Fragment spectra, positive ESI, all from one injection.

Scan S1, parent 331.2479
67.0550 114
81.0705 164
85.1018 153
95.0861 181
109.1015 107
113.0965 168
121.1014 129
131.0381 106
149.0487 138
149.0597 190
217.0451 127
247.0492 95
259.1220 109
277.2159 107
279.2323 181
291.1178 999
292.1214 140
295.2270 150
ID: Ion C18H35O5+, likely [M+H]+ of C18H34O5; structure open. Retention 269 s.

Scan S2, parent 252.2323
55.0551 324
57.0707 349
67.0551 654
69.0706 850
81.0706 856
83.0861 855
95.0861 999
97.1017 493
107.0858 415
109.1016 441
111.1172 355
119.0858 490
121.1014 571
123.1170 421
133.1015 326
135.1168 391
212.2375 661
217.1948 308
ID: Tentatively the lipid FA 16:2 amide (C16H29NO, [M+H]+). Retention 269 s.
Annotated peaks: 55.0551 C4H7+ | 57.0707 C4H9+ | 67.0551 C5H7+ | 69.0706 C5H9+ | 81.0706 C6H9+ | 83.0861 C6H11+ | 95.0861 C7H11+ | 97.1017 C7H13+ | 107.0858 C8H11+ | 109.1016 C8H13+ | 111.1172 C8H15+ | 119.0858 C9H11+ | 121.1014 C9H13+ | 123.1170 C9H15+ | 133.1015 C10H13+ | 135.1168 C10H15+ | 217.1948 C16H25+ loss of H2O + NH3

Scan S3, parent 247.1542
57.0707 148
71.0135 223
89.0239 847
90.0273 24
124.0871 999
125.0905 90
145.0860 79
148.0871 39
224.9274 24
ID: Composition C12H23O5+; not identified further. Class: Hydroxy acids and derivatives. Retention 270 s.
Annotated peaks: 57.0707 C4H9+ | 71.0135 C3H3O2+ | 89.0239 C3H5O3+ | 145.0860 C7H13O3+

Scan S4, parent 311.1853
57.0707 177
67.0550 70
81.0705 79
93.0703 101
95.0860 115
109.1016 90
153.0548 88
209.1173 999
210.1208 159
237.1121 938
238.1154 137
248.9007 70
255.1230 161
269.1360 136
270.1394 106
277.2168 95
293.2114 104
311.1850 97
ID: Ion C17H27O5+, likely [M+H]+ of C17H26O5; structure open. Retention 273 s.
Annotated peaks: 57.0707 C4H9+ | 67.0550 C5H7+ | 81.0705 C6H9+ | 93.0703 C7H9+ | 95.0860 C7H11+ | 109.1016 C8H13+ | 153.0548 C8H9O3+ | 209.1173 C12H17O3+ | 237.1121 C13H17O4+ loss of C4H10O | 255.1230 C13H19O5+ loss of C4H8 | 311.1850 C17H27O5+ (precursor)

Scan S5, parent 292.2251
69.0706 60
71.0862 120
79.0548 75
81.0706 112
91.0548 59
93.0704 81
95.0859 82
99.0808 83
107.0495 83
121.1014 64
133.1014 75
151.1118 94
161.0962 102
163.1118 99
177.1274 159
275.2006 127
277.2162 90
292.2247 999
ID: By mass alone: 99.0808 C6H11O+, 95.0859 C7H11+, 91.0548 C7H7+, 81.0706 C6H9+, 79.0548 C6H7+, 71.0862 C5H11+. Retention 274 s.

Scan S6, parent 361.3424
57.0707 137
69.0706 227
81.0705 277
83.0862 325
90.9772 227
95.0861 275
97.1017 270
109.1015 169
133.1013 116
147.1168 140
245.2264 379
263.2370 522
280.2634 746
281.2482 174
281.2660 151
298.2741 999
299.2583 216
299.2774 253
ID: By mass alone: 133.1013 C10H13+, 109.1015 C8H13+, 97.1017 C7H13+, 95.0861 C7H11+, 83.0862 C6H11+, 81.0705 C6H9+. Retention 275 s.

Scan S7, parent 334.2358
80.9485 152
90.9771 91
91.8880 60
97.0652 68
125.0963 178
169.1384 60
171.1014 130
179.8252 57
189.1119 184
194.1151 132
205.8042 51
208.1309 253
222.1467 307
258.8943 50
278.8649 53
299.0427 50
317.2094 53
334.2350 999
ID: Tentative composition C18H33NNaO3+. This scan alone may not settle the call. Retention 276 s.
Annotated peaks: 97.0652 C6H9O+ | 125.0963 C8H13O+ | 171.1014 C9H15O3+ | 194.1151 C9H17NNaO2+ | 208.1309 C10H19NNaO2+ | 222.1467 C11H21NNaO2+ | 317.2094 C18H30NaO3+ loss of NH3 | 334.2350 C18H33NNaO3+ (precursor)

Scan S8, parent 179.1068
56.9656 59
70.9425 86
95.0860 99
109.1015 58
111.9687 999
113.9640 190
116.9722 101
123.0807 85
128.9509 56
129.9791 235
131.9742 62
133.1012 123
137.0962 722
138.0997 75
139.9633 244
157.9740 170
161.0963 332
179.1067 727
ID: Ion C11H15O2+, likely [M+H]+ of C11H14O2; structure open. Much of the strong signal is not assigned to this ion. Retention 276 s.

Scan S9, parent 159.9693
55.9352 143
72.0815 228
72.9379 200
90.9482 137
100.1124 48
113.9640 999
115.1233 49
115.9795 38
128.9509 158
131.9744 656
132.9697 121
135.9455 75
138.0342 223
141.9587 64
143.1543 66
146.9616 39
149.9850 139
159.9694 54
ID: Reads as inorganic or metal-containing ion. Retention 278 s.

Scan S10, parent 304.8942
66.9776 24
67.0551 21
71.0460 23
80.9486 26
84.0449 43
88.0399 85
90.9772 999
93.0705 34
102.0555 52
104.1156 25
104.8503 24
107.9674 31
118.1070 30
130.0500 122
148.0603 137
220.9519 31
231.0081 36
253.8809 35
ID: Reads as inorganic or metal-containing ion. This scan alone may not settle the call. Retention 278 s.

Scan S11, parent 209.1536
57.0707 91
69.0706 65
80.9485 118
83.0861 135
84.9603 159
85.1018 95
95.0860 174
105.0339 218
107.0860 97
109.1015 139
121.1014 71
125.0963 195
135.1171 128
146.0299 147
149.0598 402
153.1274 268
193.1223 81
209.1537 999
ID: Tentative composition C13H21O2+. Retention 279 s.
Annotated peaks: 57.0707 C4H9+ | 69.0706 C5H9+ | 83.0861 C6H11+ | 85.1018 C6H13+ | 95.0860 C7H11+ | 105.0339 C7H5O+ | 107.0860 C8H11+ | 109.1015 C8H13+ | 121.1014 C9H13+ loss of C4H8O2 | 125.0963 C8H13O+ loss of C5H8O | 135.1171 C10H15+ loss of C3H6O2 | 153.1274 C10H17O+ loss of C3H4O | 193.1223 C12H17O2+ loss of CH4 | 209.1537 C13H21O2+ (precursor)

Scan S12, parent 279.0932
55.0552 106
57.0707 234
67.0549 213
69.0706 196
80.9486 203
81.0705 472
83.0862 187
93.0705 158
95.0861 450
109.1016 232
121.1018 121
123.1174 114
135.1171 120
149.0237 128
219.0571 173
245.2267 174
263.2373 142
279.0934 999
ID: Composition C18H16OP+; not identified further. Retention 280 s.

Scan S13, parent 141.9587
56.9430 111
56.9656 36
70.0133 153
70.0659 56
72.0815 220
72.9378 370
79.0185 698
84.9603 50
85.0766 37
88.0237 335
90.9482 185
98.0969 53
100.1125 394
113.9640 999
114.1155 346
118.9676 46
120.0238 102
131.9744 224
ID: Probably not a sample metabolite as such: iron adduct ion, FeC3H4NO2+. This scan alone may not settle the call. Retention 280 s.

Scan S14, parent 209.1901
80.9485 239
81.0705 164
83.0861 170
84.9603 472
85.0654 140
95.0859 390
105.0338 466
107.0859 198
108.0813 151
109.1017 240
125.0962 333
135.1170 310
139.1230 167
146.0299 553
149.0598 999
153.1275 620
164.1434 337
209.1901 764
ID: Composition C14H25O+; not identified further. Retention 280 s.

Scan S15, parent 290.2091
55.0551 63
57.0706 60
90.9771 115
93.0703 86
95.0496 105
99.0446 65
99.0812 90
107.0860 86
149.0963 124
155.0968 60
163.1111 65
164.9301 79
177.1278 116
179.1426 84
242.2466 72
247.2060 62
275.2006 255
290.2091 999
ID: Tentative composition C16H29NNaO2+. This scan alone may not settle the call. Retention 284 s.
Annotated peaks: 55.0551 C4H7+ | 57.0706 C4H9+ | 93.0703 C7H9+ | 95.0496 C6H7O+ | 99.0446 C5H7O2+ | 99.0812 C6H11O+ | 107.0860 C8H11+ | 149.0963 C10H13O+ | 177.1278 C12H17O+ | 179.1426 C12H19O+ | 290.2091 C16H29NNaO2+ (precursor)

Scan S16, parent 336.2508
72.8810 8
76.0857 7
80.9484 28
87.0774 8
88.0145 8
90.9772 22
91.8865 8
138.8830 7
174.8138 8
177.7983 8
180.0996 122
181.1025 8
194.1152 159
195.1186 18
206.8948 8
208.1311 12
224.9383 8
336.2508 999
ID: Composition C18H35NNaO3+; not identified further. This scan alone may not settle the call. Retention 286 s.
Ranked candidates for C18H35NO3 [M+Na]+: N-palmitoylglycine, CCCCCCCCCCCCCCCC(=O)NCC(=O)O, p=0.13 | 2-(dodecanoylamino)-4-methylpentanoic acid, CCCCCCCCCCCC(=O)NC(CC(C)C)C(=O)O, p=0.03 | GABA-C14:0, CCCCCCCCCCCCCC(=O)NCCCC(=O)O, p=0.03 | none of these, p=0.81
Annotated peaks: 180.0996 C8H15NNaO2+ | 194.1152 C9H17NNaO2+ | 208.1311 C10H19NNaO2+ | 336.2508 C18H35NNaO3+ (precursor)

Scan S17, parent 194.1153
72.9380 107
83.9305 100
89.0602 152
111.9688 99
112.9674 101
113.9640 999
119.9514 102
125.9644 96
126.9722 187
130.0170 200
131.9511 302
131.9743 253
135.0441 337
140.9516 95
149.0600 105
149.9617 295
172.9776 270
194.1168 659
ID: Reads as inorganic or metal-containing ion. This scan alone may not settle the call. Retention 286 s.

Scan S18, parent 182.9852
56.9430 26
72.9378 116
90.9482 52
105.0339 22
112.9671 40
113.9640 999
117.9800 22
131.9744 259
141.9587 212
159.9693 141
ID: Reads as inorganic or metal-containing ion. Retention 287 s.

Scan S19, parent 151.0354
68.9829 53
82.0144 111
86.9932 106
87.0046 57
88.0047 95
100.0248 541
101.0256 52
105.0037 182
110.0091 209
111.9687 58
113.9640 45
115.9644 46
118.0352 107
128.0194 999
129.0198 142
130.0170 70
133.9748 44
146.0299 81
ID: Probably not a sample metabolite as such: magnesium adduct ion, MgC5H7N2O2+. Retention 288 s.

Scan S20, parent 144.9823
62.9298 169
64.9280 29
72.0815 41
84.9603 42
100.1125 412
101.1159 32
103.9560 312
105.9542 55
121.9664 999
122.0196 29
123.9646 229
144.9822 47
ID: Reads as inorganic or metal-containing ion. Retention 289 s.

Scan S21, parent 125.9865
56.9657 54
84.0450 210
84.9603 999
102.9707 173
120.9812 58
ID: Probably not a sample metabolite as such: calcium adduct ion, CaC3H4NO2+. Retention 290 s.

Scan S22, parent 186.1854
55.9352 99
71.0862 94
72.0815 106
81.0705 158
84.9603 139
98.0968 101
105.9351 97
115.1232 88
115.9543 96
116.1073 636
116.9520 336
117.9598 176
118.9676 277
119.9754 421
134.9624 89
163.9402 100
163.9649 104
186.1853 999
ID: Ion C11H24NO+, likely [M+H]+ of C11H23NO; structure open. Retention 291 s.

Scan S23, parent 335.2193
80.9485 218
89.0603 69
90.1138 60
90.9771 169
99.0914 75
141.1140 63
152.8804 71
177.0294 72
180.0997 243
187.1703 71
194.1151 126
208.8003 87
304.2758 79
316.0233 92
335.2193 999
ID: Composition C18H32NaO4+; not identified further. This ion alone may not settle the call. Retention 292 s.

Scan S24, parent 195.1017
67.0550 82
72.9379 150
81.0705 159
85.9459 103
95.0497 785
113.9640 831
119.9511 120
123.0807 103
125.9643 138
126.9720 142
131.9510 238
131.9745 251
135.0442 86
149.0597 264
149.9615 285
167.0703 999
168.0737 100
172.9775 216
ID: Ion C11H15O3+, likely [M+H]+ of C11H14O3; structure open. Much of the strong signal is not assigned to this ion. Retention 293 s.

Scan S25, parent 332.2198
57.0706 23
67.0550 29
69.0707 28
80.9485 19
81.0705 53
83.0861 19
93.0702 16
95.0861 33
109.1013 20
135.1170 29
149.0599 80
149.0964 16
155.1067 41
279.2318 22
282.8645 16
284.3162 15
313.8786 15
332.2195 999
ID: Tentative composition C18H31NNaO3+. This scan alone may not settle the call. Retention 296 s.
Annotated peaks: 57.0706 C4H9+ | 67.0550 C5H7+ | 69.0707 C5H9+ | 81.0705 C6H9+ | 83.0861 C6H11+ | 93.0702 C7H9+ | 95.0861 C7H11+ | 109.1013 C8H13+ | 135.1170 C10H15+ | 149.0599 C9H9O2+ | 149.0964 C10H13O+ | 155.1067 C9H15O2+ | 279.2318 C18H31O2+ loss of NNaO | 332.2195 C18H31NNaO3+ (precursor)

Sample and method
Sample origin: Homo sapiens
Instrument: Q Exactive
Study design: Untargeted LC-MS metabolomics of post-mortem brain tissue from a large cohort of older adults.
This injection: material: brain tissue
Data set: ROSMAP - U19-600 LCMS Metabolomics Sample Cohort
